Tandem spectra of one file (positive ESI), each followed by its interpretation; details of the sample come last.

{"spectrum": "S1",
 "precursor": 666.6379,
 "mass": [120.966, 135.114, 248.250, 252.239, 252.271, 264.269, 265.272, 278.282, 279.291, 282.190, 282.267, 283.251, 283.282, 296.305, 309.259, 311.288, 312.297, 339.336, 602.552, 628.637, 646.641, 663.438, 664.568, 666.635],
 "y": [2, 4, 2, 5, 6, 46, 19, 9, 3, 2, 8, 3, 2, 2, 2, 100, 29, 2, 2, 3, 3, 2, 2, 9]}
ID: Best ion formula, uncertain: C42H84NO4+. Much of the strong signal is not assigned to this ion. RT 10.4 min.

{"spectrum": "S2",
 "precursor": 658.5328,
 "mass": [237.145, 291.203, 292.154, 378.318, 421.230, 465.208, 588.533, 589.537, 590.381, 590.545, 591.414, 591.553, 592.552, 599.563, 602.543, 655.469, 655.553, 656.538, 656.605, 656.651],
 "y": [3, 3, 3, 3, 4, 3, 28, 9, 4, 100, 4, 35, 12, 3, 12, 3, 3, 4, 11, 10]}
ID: Reads as inorganic or metal-containing ion. RT 10.2 min.

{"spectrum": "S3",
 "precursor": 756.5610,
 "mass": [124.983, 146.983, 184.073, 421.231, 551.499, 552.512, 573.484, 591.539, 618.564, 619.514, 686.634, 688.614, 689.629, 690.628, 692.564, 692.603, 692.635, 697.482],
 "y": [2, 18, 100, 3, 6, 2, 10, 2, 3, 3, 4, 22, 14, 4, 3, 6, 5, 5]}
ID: A weak lead: SM 36:5;O3, C41H75N2O7P, [M+NH4]+. RT 11.0 min.
Assigned peaks: 551.499 C35H67O4+; 184.073 C5H15NO4P+; 146.983 C4H4O4P+

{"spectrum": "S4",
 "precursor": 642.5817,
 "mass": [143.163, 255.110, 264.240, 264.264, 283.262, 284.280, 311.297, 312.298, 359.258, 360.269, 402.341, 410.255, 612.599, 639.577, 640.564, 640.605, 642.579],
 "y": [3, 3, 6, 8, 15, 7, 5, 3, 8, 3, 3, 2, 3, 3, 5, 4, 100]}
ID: Best ion formula, uncertain: C42H76NO3+. A better scan would help confirm this. RT 10.7 min.

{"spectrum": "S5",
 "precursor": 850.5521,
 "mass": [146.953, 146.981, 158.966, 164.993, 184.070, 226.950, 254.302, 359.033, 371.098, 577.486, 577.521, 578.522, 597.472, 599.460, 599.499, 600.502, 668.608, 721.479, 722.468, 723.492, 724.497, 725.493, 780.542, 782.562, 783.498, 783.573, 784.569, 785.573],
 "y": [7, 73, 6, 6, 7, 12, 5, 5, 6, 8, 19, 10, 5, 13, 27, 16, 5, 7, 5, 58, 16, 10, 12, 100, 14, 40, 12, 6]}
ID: Best ion formula, uncertain: C45H82NNaO10P+. This ion alone may not settle the call. RT 10.7 min.
Assigned peaks: 783.573 C44H82NO8P+•; 577.521 C40H67NO+•; 146.981 C2H5NaO4P+; 146.953 CNaO7+

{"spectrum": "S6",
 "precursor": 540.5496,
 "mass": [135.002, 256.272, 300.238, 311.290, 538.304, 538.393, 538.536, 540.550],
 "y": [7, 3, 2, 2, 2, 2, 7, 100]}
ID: Reads as inorganic or metal-containing ion. A better scan would help confirm this. RT 10.7 min.

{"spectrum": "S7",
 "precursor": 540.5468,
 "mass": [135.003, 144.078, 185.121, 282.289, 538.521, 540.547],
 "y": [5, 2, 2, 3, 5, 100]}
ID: Reads as inorganic or metal-containing ion. A better scan would help confirm this. RT 10.5 min.

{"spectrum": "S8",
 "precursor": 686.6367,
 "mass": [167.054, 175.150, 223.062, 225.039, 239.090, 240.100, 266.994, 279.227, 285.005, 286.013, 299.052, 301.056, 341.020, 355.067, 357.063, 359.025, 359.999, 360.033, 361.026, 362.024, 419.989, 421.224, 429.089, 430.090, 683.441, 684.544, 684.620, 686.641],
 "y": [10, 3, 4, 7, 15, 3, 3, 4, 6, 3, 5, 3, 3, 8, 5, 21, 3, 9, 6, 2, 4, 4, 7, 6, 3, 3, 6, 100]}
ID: Best ion formula, uncertain: C43H85NNaO3+. This ion alone may not settle the call. RT 10.4 min.

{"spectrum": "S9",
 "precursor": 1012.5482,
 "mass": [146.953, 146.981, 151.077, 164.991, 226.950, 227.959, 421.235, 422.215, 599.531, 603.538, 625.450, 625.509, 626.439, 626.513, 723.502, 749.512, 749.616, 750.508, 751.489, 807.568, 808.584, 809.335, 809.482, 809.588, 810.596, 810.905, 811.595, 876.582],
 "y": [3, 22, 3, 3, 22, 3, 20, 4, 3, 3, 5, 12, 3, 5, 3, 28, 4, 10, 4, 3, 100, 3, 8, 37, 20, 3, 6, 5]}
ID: Likely formula C53H84NO14P ([M+Na]+, ion C53H84NNaO14P+). A better scan would help confirm this. RT 10.6 min.
Chance of each structure for C53H84NO14P [M+Na]+: Ridaforolimus, COC1CC2CCC(C)C(O)(O2)C(=O)C(=O)N2CCCCC2C(=O)OC(C(C)CC2CCC(OP(C)(C)=O)C(OC)C2)CC(=O)C(C)C=C(C)C(O)C(OC)C(=O)C(C)CC(C)C=CC=CC=C1C (0.34); COC1CC2CCC(C)C(O)(O2)C(=O)C(=O)N2CCCCC2C(=O)OC(C(C)CC2CCC(OP(C)(C)=O)C(OC)C2)CC(=O)C(C)=CC(C)C(O)C(OC)C(=O)C(C)CC(C)C=CC=CC=C1C (0.06); COC1CC2CCC(C)C(O)(O2)C(=O)C(=O)N2CCCCC2C(=O)OC(CCCC2CCC(OP(C)(C)=O)C(OC)C2)CC(=O)C(C)C=C(C)C(O)C(OC)C(=O)C(C)CC(C)C=CC=CC=C1C (0.05); COC1CC2CCC(C)C(O)(O2)C(=O)C(=O)N2CCCCC2C(=O)OC(C(C)CCOC2CCC(OP(C)(C)=O)CC2)CC(=O)C(C)C=C(C)C(O)C(OC)C(=O)C(C)CC(C)C=CC=CC=C1C (0.04); something else (0.51)
Assigned peaks: 810.596 C51H81NNaO5+; 146.981 C2H5NaO4P+

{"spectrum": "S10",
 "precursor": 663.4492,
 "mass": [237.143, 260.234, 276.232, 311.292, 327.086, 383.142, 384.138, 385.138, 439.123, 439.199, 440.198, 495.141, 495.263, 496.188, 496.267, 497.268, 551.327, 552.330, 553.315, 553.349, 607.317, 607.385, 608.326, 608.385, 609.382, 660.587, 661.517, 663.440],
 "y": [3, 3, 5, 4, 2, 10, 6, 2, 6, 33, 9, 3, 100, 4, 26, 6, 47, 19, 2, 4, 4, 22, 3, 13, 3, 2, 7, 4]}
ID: [M+H]+ of C42H63O4P, probably Tris(2,4-di-tert-butylphenyl)phosphate, CC(C)(C)c1ccc(OP(=O)(Oc2ccc(C(C)(C)C)cc2C(C)(C)C)Oc2ccc(C(C)(C)C)cc2C(C)(C)C)c(C(C)(C)C)c1. Class: Organic phosphoric acids and derivatives. RT 9.9 min.
Chance of each structure for C42H63O4P [M+H]+: Tris(2,4-di-tert-butylphenyl)phosphate, CC(C)(C)c1ccc(OP(=O)(Oc2ccc(C(C)(C)C)cc2C(C)(C)C)Oc2ccc(C(C)(C)C)cc2C(C)(C)C)c(C(C)(C)C)c1 (0.82); something else (0.18)
Assigned peaks: 607.385 C38H56O4P+ (loss of C4H8); 551.327 C34H48O4P+ (loss of C8H16); 495.263 C30H40O4P+ (loss of C12H24); 439.199 C26H32O4P+

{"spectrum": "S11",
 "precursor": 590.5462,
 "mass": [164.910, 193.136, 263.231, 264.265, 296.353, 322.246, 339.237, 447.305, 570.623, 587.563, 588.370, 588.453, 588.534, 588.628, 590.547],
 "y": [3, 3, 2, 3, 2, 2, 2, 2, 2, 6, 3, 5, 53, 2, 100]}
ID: Ion formula C36H73NNaO3+; adduct and structure open. This ion alone may not settle the call. RT 10.2 min.

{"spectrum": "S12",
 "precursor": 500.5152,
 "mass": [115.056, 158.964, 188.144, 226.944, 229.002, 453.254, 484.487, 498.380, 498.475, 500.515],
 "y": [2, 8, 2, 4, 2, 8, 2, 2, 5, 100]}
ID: Reads as inorganic or metal-containing ion. A better scan would help confirm this. RT 10.8 min.

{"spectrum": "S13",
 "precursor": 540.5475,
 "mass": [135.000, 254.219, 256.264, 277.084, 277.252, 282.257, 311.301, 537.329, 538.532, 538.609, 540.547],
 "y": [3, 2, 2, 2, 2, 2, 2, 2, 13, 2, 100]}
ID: Reads as inorganic or metal-containing ion. A better scan would help confirm this. RT 10.2 min.

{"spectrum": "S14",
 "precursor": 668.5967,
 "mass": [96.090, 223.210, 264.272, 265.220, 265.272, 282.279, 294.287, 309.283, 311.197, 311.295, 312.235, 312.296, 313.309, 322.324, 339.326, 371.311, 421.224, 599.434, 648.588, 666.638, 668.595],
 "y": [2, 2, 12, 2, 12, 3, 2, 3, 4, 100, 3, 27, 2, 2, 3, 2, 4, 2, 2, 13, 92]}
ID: Best ion formula, uncertain: C44H78NO3+. A better scan would help confirm this. RT 10.7 min.
Assigned peaks: 668.595 C44H78NO3+ precursor; 311.295 C20H39O2+

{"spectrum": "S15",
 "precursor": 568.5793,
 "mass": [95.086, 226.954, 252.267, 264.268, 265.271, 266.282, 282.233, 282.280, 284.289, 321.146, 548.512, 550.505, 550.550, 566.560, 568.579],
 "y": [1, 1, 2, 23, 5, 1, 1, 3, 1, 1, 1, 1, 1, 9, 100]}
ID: Reads as inorganic or metal-containing ion. A better scan would help confirm this. RT 10.1 min.

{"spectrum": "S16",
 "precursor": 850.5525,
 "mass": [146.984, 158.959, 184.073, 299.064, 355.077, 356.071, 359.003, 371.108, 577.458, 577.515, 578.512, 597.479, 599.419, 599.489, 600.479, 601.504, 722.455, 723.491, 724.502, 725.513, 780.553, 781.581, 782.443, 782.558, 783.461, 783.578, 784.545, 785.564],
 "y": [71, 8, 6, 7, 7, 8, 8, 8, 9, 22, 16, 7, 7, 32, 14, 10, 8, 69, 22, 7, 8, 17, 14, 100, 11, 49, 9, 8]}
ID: Best ion formula, uncertain: C45H82NNaO10P+. This ion alone may not settle the call. RT 10.7 min.
Assigned peaks: 785.564 C44H82O9P+ (loss of CNNaO); 599.419 C35H61NaO4P+; 299.064 C11H17NaO6P+; 146.984 C4H4O4P+

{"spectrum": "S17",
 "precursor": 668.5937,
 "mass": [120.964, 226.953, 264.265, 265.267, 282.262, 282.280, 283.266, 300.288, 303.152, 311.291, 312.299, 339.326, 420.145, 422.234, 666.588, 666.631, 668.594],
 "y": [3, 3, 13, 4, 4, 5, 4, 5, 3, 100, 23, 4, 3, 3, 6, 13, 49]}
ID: Best ion formula, uncertain: C44H78NO3+. A better scan would help confirm this. RT 10.8 min.
Assigned peaks: 668.594 C44H78NO3+ precursor; 339.326 C22H43O2+; 311.291 C20H39O2+; 300.288 C18H38NO2+

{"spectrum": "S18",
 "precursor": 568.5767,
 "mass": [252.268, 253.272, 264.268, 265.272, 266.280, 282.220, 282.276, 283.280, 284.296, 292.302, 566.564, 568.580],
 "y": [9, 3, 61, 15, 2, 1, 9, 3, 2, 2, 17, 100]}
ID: Reads as inorganic or metal-containing ion. A better scan would help confirm this. RT 10.1 min.

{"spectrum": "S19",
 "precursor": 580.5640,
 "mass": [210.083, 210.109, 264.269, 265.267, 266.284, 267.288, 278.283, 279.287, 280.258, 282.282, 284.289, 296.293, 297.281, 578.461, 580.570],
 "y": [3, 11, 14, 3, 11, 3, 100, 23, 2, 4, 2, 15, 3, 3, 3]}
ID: Likely formula C37H73NO3 ([M+H]+, ion C37H74NO3+). Class: Sphingolipids. A better scan would help confirm this. RT 10.2 min.
Assigned peaks: 580.570 C37H74NO3+ precursor; 296.293 C19H38NO+; 278.283 C19H36N+; 266.284 C18H36N+; 264.269 C18H34N+

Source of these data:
Source given for the study: animalia
Mass spectrometer: maXis
Preparation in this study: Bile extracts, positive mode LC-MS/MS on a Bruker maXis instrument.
Method: positive mode LC-MS/MS, maXis
Material: bile
Title: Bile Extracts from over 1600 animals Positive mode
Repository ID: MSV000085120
